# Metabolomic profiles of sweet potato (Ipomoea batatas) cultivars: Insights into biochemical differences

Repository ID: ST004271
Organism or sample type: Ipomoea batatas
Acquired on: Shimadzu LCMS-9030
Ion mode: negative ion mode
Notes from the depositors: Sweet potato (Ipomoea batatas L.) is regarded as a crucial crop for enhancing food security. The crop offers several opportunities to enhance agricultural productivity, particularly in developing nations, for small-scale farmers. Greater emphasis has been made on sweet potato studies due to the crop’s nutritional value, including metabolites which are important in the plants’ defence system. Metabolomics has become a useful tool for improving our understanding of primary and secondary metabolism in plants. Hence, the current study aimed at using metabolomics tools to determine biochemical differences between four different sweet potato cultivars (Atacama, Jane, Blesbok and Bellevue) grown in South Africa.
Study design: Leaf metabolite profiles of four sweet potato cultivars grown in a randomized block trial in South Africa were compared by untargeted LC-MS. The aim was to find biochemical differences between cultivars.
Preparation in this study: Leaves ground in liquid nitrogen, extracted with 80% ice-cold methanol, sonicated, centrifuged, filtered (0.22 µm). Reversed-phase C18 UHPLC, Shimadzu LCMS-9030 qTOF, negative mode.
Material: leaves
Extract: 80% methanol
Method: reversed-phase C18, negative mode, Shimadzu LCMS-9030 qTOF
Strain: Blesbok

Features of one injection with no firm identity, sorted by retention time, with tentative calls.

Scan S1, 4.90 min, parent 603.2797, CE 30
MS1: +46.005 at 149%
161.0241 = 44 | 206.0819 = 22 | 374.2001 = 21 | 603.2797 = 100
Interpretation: Ion formula probably C32H43O11-. This ion alone may not settle the call.
Fragment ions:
  161.0241 C9H5O3-
  603.2797 C32H43O11- (precursor)

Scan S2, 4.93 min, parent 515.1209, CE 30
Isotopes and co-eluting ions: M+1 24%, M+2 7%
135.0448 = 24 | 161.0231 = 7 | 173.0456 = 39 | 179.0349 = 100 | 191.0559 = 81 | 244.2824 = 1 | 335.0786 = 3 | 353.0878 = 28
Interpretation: [M-H]- of C25H24O12, probably 3,4-di-O-caffeoylquinic acid, O=C(C=Cc1ccc(O)c(O)c1)OC1CC(O)(C(=O)O)CC(O)C1OC(=O)C=Cc1ccc(O)c(O)c1.
Fragment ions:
  135.0448 C8H7O2- (*C=Cc1ccc(O)c(O)c1)
  173.0456 C7H9O5-
  179.0349 C9H7O4- caffeate
  191.0559 C7H11O6- quinate
  353.0878 C16H17O9-
Candidates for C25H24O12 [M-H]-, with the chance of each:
  3,4-di-O-caffeoylquinic acid, O=C(C=Cc1ccc(O)c(O)c1)OC1CC(O)(C(=O)O)CC(O)C1OC(=O)C=Cc1ccc(O)c(O)c1 (70%)
  Isochlorogenic acid A, O=C(C=Cc1ccc(O)c(O)c1)OC1CC(O)(C(=O)O)CC(OC(=O)C=Cc2ccc(O)c(O)c2)C1O (5%)
  not listed (25%)

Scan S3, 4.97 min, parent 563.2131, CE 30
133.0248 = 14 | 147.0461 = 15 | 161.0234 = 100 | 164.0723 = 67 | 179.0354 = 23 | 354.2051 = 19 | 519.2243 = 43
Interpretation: Likely formula C28H36O12 ([M-H]-, ion C28H35O12-). The spectrum may be mixed.
Fragment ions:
  161.0234 C9H5O3-
  179.0354 C9H7O4-
  354.2051 C19H30O6-•
  519.2243 C27H35O10- (CO2 lost)

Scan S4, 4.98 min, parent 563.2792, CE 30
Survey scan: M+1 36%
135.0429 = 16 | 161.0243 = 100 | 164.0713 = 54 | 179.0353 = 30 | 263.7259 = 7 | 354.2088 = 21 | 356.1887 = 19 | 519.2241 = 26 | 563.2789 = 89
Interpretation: Ion formula probably C30H41O10-. What was isolated is the M+2 isotope of that ion.

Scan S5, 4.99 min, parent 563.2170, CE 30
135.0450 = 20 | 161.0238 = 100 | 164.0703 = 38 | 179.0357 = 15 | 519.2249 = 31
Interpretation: Likely formula C28H36O12 ([M-H]-, ion C28H35O12-). The spectrum may be mixed.
Fragment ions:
  135.0450 C8H7O2-
  161.0238 C9H5O3-
  179.0357 C9H7O4-
  519.2249 C27H35O10- (CO2 lost)

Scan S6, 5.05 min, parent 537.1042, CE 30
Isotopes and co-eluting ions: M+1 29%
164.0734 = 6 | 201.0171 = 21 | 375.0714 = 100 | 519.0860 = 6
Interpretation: Tentatively 3,4-di-O-caffeoylquinic acid, O=C(C=Cc1ccc(O)c(O)c1)OC1CC(O)(C(=O)O)CC(O)C1OC(=O)C=Cc1ccc(O)c(O)c1 (C25H24O12, [M+Na-2H]-). This ion alone may not settle the call.
Fragment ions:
  201.0171 C9H6NaO4-
  375.0714 C18H15O9-

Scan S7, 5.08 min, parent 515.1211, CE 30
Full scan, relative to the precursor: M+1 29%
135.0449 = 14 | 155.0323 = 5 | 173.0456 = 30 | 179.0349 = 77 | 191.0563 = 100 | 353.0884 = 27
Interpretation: [M-H]- of C25H24O12, probably 3,4-di-O-caffeoylquinic acid, O=C(C=Cc1ccc(O)c(O)c1)OC1CC(O)(C(=O)O)CC(O)C1OC(=O)C=Cc1ccc(O)c(O)c1. Likely class: Organooxygen compounds.
Fragment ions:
  135.0449 C8H7O2- (*C=Cc1ccc(O)c(O)c1)
  173.0456 C7H9O5-
  179.0349 C9H7O4- caffeate
  191.0563 C7H11O6- quinate
  353.0884 C16H17O9-
Candidates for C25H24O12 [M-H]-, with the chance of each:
  3,4-di-O-caffeoylquinic acid, O=C(C=Cc1ccc(O)c(O)c1)OC1CC(O)(C(=O)O)CC(O)C1OC(=O)C=Cc1ccc(O)c(O)c1 (70%)
  Isochlorogenic acid A, O=C(C=Cc1ccc(O)c(O)c1)OC1CC(O)(C(=O)O)CC(OC(=O)C=Cc2ccc(O)c(O)c2)C1O (5%)
  not listed (25%)

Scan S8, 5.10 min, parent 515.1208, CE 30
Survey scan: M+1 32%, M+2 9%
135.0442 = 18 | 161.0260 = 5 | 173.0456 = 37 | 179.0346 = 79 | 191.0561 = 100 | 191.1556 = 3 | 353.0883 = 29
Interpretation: [M-H]- of C25H24O12, probably 3,4-di-O-caffeoylquinic acid, O=C(C=Cc1ccc(O)c(O)c1)OC1CC(O)(C(=O)O)CC(O)C1OC(=O)C=Cc1ccc(O)c(O)c1.
Fragment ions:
  135.0442 C8H7O2- (*C=Cc1ccc(O)c(O)c1)
  173.0456 C7H9O5-
  179.0346 C9H7O4- caffeate
  191.0561 C7H11O6- quinate
  353.0883 C16H17O9-
Candidates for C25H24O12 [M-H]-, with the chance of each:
  3,4-di-O-caffeoylquinic acid, O=C(C=Cc1ccc(O)c(O)c1)OC1CC(O)(C(=O)O)CC(O)C1OC(=O)C=Cc1ccc(O)c(O)c1 (70%)
  Isochlorogenic acid A, O=C(C=Cc1ccc(O)c(O)c1)OC1CC(O)(C(=O)O)CC(OC(=O)C=Cc2ccc(O)c(O)c2)C1O (5%)
  not listed (25%)

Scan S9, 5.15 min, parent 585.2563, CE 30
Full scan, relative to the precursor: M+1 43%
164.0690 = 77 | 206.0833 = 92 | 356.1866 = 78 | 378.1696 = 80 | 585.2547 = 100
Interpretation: Ion formula probably C32H38N2NaO7-. This ion alone may not settle the call.
Fragment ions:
  164.0690 C7H11NNaO2-
  356.1866 C21H26NO4-
  585.2547 C32H38N2NaO7- (precursor)

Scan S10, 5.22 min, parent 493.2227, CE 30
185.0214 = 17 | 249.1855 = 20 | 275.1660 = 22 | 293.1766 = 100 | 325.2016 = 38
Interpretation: Ranked ion formulas (unconfirmed): C22H38O10P- (100% of fragment height). If right, neutral C22H39O10P, [M-H]-. Assuming C22H38O10P-: fragments: 325.2016 C18H29O5-, 293.1766 C17H25O4-, 275.1660 C17H23O3-, 249.1855 C16H25O2-, 185.0214 C4H10O6P-. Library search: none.

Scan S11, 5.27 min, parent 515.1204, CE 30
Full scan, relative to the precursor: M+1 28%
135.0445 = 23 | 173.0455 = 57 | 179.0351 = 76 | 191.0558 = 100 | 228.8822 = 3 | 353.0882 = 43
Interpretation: [M-H]- of C25H24O12, probably 3,4-di-O-caffeoylquinic acid, O=C(C=Cc1ccc(O)c(O)c1)OC1CC(O)(C(=O)O)CC(O)C1OC(=O)C=Cc1ccc(O)c(O)c1. Likely class: Organooxygen compounds.
Fragment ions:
  135.0445 C8H7O2- (*C=Cc1ccc(O)c(O)c1)
  173.0455 C7H9O5-
  179.0351 C9H7O4- caffeate
  191.0558 C7H11O6- quinate
  353.0882 C16H17O9-
Candidates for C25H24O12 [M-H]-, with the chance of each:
  3,4-di-O-caffeoylquinic acid, O=C(C=Cc1ccc(O)c(O)c1)OC1CC(O)(C(=O)O)CC(O)C1OC(=O)C=Cc1ccc(O)c(O)c1 (70%)
  Isochlorogenic acid A, O=C(C=Cc1ccc(O)c(O)c1)OC1CC(O)(C(=O)O)CC(OC(=O)C=Cc2ccc(O)c(O)c2)C1O (5%)
  not listed (25%)

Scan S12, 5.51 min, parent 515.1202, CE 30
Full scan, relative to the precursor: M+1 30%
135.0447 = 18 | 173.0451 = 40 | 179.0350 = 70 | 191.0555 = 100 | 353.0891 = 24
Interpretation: [M-H]- of C25H24O12, probably 3,4-di-O-caffeoylquinic acid, O=C(C=Cc1ccc(O)c(O)c1)OC1CC(O)(C(=O)O)CC(O)C1OC(=O)C=Cc1ccc(O)c(O)c1.
Fragment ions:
  135.0447 C8H7O2- (*C=Cc1ccc(O)c(O)c1)
  173.0451 C7H9O5-
  179.0350 C9H7O4- caffeate
  191.0555 C7H11O6- quinate
Candidates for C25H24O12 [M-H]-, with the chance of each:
  3,4-di-O-caffeoylquinic acid, O=C(C=Cc1ccc(O)c(O)c1)OC1CC(O)(C(=O)O)CC(O)C1OC(=O)C=Cc1ccc(O)c(O)c1 (70%)
  Isochlorogenic acid A, O=C(C=Cc1ccc(O)c(O)c1)OC1CC(O)(C(=O)O)CC(OC(=O)C=Cc2ccc(O)c(O)c2)C1O (5%)
  not listed (25%)

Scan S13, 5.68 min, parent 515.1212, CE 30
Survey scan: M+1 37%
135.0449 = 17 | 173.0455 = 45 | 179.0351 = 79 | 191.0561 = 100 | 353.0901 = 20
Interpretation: [M-H]- of C25H24O12, probably 3,4-di-O-caffeoylquinic acid, O=C(C=Cc1ccc(O)c(O)c1)OC1CC(O)(C(=O)O)CC(O)C1OC(=O)C=Cc1ccc(O)c(O)c1. Likely class: Organooxygen compounds.
Fragment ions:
  135.0449 C8H7O2- (*C=Cc1ccc(O)c(O)c1)
  173.0455 C7H9O5-
  179.0351 C9H7O4- caffeate
  191.0561 C7H11O6- quinate
Candidates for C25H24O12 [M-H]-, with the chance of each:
  3,4-di-O-caffeoylquinic acid, O=C(C=Cc1ccc(O)c(O)c1)OC1CC(O)(C(=O)O)CC(O)C1OC(=O)C=Cc1ccc(O)c(O)c1 (70%)
  Isochlorogenic acid A, O=C(C=Cc1ccc(O)c(O)c1)OC1CC(O)(C(=O)O)CC(OC(=O)C=Cc2ccc(O)c(O)c2)C1O (5%)
  not listed (25%)

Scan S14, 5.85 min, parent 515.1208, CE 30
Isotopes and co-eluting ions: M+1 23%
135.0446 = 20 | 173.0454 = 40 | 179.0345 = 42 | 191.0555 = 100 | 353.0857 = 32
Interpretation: [M-H]- of C25H24O12, probably 3,4-di-O-caffeoylquinic acid, O=C(C=Cc1ccc(O)c(O)c1)OC1CC(O)(C(=O)O)CC(O)C1OC(=O)C=Cc1ccc(O)c(O)c1. Likely class: Organooxygen compounds.
Fragment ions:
  135.0446 C8H7O2- (*C=Cc1ccc(O)c(O)c1)
  173.0454 C7H9O5-
  179.0345 C9H7O4- caffeate
  191.0555 C7H11O6- quinate
  353.0857 C16H17O9-
Candidates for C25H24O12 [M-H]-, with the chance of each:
  3,4-di-O-caffeoylquinic acid, O=C(C=Cc1ccc(O)c(O)c1)OC1CC(O)(C(=O)O)CC(O)C1OC(=O)C=Cc1ccc(O)c(O)c1 (70%)
  Isochlorogenic acid A, O=C(C=Cc1ccc(O)c(O)c1)OC1CC(O)(C(=O)O)CC(OC(=O)C=Cc2ccc(O)c(O)c2)C1O (5%)
  not listed (25%)

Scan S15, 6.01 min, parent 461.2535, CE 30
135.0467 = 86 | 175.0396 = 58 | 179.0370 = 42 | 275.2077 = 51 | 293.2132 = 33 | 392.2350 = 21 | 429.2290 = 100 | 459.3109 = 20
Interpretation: Composition C26H37O7-; not identified further. This scan alone may not settle the call.

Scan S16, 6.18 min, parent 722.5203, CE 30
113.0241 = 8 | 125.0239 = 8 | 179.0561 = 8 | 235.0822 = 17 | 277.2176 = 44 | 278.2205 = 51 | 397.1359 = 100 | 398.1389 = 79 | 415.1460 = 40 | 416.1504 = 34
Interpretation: Fragments with one fitting formula: 113.0241 C5H5O3-. Formula: undetermined. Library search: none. The spectrum may be mixed.

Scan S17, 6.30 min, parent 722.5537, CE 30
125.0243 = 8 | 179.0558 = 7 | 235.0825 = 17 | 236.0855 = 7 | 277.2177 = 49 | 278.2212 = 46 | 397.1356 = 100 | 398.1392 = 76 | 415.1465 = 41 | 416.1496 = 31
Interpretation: Fragments with one fitting formula: 125.0243 C6H5O3-. Formula: undetermined. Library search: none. The spectrum may be mixed.

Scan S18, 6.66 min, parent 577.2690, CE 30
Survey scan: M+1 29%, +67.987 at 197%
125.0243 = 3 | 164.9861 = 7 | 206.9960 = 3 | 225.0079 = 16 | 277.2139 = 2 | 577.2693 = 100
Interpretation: A weak lead: SQMG 18:3, C27H46O11S, [M-H]-.
Fragment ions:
  125.0243 C6H5O3-
  164.9861 C4H5O5S-
  206.9960 C6H7O6S-
  225.0079 C6H9O7S-
  577.2693 C27H45O11S- (precursor)

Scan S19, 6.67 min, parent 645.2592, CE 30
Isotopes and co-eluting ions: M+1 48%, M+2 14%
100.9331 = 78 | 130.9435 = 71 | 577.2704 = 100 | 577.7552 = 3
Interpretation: Ion formula probably C28H46NaO13S-. This ion alone may not settle the call.

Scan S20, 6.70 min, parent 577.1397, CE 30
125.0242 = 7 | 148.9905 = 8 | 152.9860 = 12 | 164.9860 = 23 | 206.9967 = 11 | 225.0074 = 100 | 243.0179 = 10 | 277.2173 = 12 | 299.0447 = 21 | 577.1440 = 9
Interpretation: Ranked ion formulas (unconfirmed): C27H29O12S- (100% of fragment height). If right, neutral C27H30O12S, [M-H]-. Assuming C27H29O12S-: fragment formulas: 299.0447 C9H15O9S-, 243.0179 C6H11O8S-, 225.0074 C6H9O7S-, 206.9967 C6H7O6S-, 164.9860 C4H5O5S-, 152.9860 C3H5O5S-, 148.9905 C4H5O4S-, 125.0242 C6H5O3-. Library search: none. The spectrum may be mixed.

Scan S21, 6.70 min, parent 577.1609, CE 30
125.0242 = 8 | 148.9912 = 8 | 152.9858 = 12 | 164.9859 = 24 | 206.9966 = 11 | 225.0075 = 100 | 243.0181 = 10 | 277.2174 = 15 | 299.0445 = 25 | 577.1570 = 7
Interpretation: Ranked ion formulas (unconfirmed): C24H33O14S- (100% of fragment height). If right, neutral C24H34O14S, [M-H]-. Assuming C24H33O14S-: fragment formulas: 299.0445 C9H15O9S-, 277.2174 C18H29O2-, 243.0181 C6H11O8S-, 225.0075 C6H9O7S-, 206.9966 C6H7O6S-, 164.9859 C4H5O5S-, 152.9858 C3H5O5S-, 148.9912 C4H5O4S-, 125.0242 C6H5O3-. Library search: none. The spectrum may be mixed.

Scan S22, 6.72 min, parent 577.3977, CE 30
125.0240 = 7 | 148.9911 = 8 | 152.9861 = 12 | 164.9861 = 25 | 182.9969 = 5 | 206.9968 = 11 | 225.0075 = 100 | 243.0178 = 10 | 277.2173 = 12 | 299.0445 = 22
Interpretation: Reads as multiply charged ion. This ion alone may not settle the call. The spectrum may be mixed.

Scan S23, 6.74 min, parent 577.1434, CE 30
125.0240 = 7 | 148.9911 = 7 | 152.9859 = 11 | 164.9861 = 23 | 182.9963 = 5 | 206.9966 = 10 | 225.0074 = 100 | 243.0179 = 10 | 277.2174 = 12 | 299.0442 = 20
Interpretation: Ranked ion formulas (unconfirmed): C24H33O12S2- (100% of fragment height). If right, neutral C24H34O12S2, [M-H]-. Assuming C24H33O12S2-: fragments: 299.0442 C9H15O9S-, 277.2174 C18H29O2-, 243.0179 C6H11O8S-, 225.0074 C6H9O7S-, 206.9966 C6H7O6S-, 182.9963 C4H7O6S-, 164.9861 C4H5O5S-, 152.9859 C3H5O5S-, 148.9911 C4H5O4S-, 125.0240 C6H5O3-. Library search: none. The spectrum may be mixed.

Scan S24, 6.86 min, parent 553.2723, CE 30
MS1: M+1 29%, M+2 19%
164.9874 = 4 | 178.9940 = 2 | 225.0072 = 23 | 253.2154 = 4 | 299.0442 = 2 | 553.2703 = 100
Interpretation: [M-H]- of C25H46O11S; a weak lead is CCCCCCC=CCCCCCCCC(=O)OC(CO)COC1OC(CS(=O)(=O)O)C(O)C(O)C1O or something close to it. Likely class: Glycerolipids.
Fragment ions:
  225.0072 C6H9O7S-
  299.0442 C9H15O9S-
  553.2703 C25H45O11S- (precursor)

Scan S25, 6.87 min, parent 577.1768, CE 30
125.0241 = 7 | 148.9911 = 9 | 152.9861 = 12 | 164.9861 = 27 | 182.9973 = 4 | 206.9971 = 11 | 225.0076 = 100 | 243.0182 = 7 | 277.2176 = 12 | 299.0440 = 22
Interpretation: Ranked ion formulas (unconfirmed): C28H33O11S- (100% of fragment height). If right, neutral C28H34O11S, [M-H]-. Assuming C28H33O11S-: peaks explained: 299.0440 C9H15O9S-, 243.0182 C6H11O8S-, 225.0076 C6H9O7S-, 206.9971 C6H7O6S-, 164.9861 C4H5O5S-, 152.9861 C3H5O5S-, 148.9911 C4H5O4S-, 125.0241 C6H5O3-. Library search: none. The spectrum may be mixed.

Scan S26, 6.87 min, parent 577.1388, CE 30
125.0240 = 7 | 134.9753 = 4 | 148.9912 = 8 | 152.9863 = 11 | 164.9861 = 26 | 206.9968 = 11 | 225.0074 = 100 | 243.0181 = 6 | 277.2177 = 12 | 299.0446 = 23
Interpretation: Ranked ion formulas (unconfirmed): C27H29O12S- (100% of fragment height). If right, neutral C27H30O12S, [M-H]-. Assuming C27H29O12S-: peaks explained: 299.0446 C9H15O9S-, 243.0181 C6H11O8S-, 225.0074 C6H9O7S-, 206.9968 C6H7O6S-, 164.9861 C4H5O5S-, 152.9863 C3H5O5S-, 148.9912 C4H5O4S-, 125.0240 C6H5O3-. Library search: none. The spectrum may be mixed.

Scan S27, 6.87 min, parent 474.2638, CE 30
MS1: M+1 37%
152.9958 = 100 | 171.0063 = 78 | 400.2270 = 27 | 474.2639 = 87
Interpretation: Ion formula probably C23H41NO7P-. Likely class: Glycerophospholipids.
Fragment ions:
  152.9958 C3H6O5P-
  171.0063 C3H8O6P-
  400.2270 C20H35NO5P- (C3H6O2 lost)
  474.2639 C23H41NO7P- (precursor)

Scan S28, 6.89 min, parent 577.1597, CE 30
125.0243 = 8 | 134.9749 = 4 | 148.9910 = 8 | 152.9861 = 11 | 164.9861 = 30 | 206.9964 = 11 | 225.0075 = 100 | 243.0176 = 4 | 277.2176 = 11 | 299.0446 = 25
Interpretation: Ranked ion formulas (unconfirmed): C24H33O14S- (100% of fragment height). If right, neutral C24H34O14S, [M-H]-. Assuming C24H33O14S-: assigned ions: 299.0446 C9H15O9S-, 277.2176 C18H29O2-, 243.0176 C6H11O8S-, 225.0075 C6H9O7S-, 206.9964 C6H7O6S-, 164.9861 C4H5O5S-, 152.9861 C3H5O5S-, 148.9910 C4H5O4S-, 134.9749 C3H3O4S-, 125.0243 C6H5O3-. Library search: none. The spectrum may be mixed.

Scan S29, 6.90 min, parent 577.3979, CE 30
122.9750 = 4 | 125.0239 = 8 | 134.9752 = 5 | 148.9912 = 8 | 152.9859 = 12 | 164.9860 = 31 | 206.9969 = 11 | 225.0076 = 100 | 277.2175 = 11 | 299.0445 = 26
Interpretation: Reads as multiply charged ion. This ion alone may not settle the call. The spectrum may be mixed.

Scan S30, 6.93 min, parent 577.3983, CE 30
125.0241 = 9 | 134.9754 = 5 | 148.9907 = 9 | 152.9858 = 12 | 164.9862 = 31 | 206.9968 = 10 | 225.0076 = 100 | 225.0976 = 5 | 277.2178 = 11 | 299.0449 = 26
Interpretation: Reads as multiply charged ion. This ion alone may not settle the call. The spectrum may be mixed.
